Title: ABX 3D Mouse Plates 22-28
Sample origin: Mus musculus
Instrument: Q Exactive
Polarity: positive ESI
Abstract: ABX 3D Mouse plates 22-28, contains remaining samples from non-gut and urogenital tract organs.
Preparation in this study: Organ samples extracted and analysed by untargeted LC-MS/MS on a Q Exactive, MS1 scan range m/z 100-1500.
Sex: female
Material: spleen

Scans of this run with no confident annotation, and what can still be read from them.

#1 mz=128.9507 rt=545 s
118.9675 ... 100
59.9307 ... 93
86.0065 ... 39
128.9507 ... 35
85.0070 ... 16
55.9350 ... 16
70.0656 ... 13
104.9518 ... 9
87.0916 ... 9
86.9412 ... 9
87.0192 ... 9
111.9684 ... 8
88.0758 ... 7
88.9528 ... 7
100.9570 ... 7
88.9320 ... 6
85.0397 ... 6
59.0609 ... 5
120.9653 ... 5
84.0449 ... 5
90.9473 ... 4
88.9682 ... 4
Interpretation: Reads as inorganic or metal-containing ion. Confidence 0.80.

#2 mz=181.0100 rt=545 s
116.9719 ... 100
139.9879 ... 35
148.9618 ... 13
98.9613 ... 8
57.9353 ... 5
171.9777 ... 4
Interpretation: Reads as inorganic or metal-containing ion. Confidence 0.80.

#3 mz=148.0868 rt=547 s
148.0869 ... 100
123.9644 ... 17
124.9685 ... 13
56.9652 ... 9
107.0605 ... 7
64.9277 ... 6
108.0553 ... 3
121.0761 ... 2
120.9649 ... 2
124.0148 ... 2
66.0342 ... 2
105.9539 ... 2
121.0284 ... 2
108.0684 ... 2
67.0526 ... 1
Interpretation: Ion formula probably C8H10N3+.

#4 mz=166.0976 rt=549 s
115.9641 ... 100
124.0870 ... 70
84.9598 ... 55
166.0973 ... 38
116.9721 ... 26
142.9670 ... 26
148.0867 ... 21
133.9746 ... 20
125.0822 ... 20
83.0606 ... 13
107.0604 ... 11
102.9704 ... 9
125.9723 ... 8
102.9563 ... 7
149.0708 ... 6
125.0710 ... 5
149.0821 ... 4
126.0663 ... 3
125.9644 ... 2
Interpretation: Ion formula probably C8H12N3O+. Much of the strong signal is not assigned to this ion.

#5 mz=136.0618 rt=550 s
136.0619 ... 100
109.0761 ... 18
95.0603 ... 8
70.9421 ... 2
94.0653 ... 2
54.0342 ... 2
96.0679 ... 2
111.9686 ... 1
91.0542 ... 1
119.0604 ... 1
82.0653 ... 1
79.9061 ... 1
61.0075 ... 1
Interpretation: Composition C5H6N5+; not identified further.

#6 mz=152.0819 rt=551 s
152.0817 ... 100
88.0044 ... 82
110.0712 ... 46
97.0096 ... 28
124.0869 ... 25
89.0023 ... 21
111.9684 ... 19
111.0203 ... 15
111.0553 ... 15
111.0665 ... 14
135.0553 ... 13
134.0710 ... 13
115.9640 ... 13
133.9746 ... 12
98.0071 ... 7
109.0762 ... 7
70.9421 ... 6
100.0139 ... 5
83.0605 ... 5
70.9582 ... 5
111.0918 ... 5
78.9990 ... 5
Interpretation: Ion formula probably C7H10N3O+.

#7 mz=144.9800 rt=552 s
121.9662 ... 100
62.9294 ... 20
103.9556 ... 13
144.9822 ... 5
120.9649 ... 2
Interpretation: Reads as inorganic or metal-containing ion. This scan alone may not settle the call. Confidence 0.78.

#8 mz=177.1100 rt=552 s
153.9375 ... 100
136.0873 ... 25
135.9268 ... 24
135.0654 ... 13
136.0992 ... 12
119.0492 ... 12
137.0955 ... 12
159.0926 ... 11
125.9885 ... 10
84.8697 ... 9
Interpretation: No annotation.

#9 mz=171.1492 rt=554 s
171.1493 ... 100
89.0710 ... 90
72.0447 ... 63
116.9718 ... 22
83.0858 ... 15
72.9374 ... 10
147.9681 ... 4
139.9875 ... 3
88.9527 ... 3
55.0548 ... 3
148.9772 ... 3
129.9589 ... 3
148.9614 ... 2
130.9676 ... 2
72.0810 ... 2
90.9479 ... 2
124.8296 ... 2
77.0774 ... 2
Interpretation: Tentatively 3-Cyclohexyl-1,1-dimethylurea, CN(C)C(=O)NC1CCCCC1 (C9H18N2O, [M+H]+). Confidence 0.59.
Ranked candidates for C9H18N2O [M+H]+: 3-Cyclohexyl-1,1-dimethylurea, CN(C)C(=O)NC1CCCCC1 (59%) | not listed (41%)
Peaks: m/z 72.0447 C3H6NO+ | m/z 83.0858 C6H11+ | m/z 89.0710 C3H9N2O+ | m/z 171.1493 C9H19N2O+ (precursor)

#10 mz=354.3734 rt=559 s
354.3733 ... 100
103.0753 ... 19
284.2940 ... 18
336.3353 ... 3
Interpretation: Composition C23H48NO+; not identified further. This scan alone may not settle the call.

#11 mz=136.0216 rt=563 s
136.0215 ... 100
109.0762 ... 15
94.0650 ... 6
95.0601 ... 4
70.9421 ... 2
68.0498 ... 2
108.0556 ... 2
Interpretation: Unassigned.

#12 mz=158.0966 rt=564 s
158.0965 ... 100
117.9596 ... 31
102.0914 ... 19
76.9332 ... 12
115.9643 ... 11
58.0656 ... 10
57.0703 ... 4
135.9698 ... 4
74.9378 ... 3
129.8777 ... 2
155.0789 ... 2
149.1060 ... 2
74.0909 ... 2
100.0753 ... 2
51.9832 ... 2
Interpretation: Reads as inorganic or metal-containing ion. Confidence 0.80.

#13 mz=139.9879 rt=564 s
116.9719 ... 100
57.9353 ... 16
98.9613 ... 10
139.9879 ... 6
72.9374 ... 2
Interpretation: Reads as inorganic or metal-containing ion. Confidence 0.80.

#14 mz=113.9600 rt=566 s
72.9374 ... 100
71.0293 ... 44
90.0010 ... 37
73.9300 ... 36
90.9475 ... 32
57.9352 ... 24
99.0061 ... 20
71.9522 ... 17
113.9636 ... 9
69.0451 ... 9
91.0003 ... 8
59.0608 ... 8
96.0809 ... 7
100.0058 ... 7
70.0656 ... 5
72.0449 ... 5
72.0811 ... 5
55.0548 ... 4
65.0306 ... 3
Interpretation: Reads as inorganic or metal-containing ion. This scan alone may not settle the call. Confidence 0.78.

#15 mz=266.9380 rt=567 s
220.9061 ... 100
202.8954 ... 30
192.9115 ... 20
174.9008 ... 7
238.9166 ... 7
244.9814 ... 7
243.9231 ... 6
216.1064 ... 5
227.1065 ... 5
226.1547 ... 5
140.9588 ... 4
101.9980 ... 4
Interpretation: Reads as inorganic or metal-containing ion. Confidence 0.80.
